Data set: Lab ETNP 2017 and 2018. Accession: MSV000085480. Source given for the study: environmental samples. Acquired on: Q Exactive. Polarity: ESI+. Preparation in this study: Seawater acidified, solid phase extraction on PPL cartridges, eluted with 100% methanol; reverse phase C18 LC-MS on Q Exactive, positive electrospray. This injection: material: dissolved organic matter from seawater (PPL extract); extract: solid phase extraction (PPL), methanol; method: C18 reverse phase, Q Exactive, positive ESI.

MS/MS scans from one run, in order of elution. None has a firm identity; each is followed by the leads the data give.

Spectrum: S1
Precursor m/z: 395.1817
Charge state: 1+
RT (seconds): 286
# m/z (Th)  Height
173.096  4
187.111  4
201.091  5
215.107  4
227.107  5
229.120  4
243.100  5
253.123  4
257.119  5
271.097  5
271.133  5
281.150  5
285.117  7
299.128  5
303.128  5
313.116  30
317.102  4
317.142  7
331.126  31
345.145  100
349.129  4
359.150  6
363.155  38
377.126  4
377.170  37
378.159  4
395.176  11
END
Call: Ion formula probably C19H27N2O7+. Confidence 0.80.
Peak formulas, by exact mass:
m/z 377.170 C19H25N2O6+
m/z 363.155 C18H23N2O6+
m/z 349.129 C18H21O7+
m/z 345.145 C18H21N2O5+
m/z 317.102 C17H17O6+
m/z 313.116 C14H19NO7+•
m/z 299.128 C18H19O4+
m/z 281.150 C14H21N2O4+
m/z 271.133 C17H19O3+
m/z 271.097 C16H15O4+
m/z 253.123 C17H17O2+
m/z 243.100 C15H15O3+
m/z 227.107 C15H15O2+
m/z 215.107 C14H15O2+
m/z 201.091 C13H13O2+
m/z 187.111 C13H15O+
m/z 173.096 C12H13O+

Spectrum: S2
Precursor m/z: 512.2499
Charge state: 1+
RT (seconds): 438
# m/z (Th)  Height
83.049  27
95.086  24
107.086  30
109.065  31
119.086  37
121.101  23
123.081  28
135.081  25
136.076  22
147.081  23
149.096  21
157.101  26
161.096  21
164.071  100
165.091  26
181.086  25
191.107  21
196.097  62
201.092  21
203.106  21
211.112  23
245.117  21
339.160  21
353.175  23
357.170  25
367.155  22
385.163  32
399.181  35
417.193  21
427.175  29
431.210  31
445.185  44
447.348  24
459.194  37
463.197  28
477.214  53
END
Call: Ion formula probably C25H38NO10+. This scan alone may not settle the call. Confidence 0.73.
Peak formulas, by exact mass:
m/z 477.214 C25H33O9+
m/z 463.197 C24H31O9+
m/z 445.185 C24H29O8+
m/z 427.175 C24H27O7+
m/z 399.181 C23H27O6+
m/z 367.155 C22H23O5+
m/z 353.175 C22H25O4+
m/z 245.117 C15H17O3+
m/z 211.112 C15H15O+
m/z 203.106 C13H15O2+
m/z 201.092 C13H13O2+
m/z 196.097 C10H14NO3+
m/z 191.107 C12H15O2+
m/z 181.086 C10H13O3+
m/z 165.091 C10H13O2+
m/z 164.071 C9H10NO2+
m/z 161.096 C11H13O+
m/z 157.101 C12H13+
m/z 149.096 C10H13O+
m/z 147.081 C10H11O+
m/z 135.081 C9H11O+
m/z 123.081 C8H11O+
m/z 121.101 C9H13+
m/z 119.086 C9H11+
m/z 109.065 C7H9O+
m/z 107.086 C8H11+
m/z 95.086 C7H11+
m/z 83.049 C5H7O+

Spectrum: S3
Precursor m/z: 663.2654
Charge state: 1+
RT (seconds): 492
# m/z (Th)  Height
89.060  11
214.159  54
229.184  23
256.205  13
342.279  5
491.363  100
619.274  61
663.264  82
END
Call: Losses from the precursor: CO2 to 619.274. Small ions: 89.060 C4H9O2+. Formula: undetermined. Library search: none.
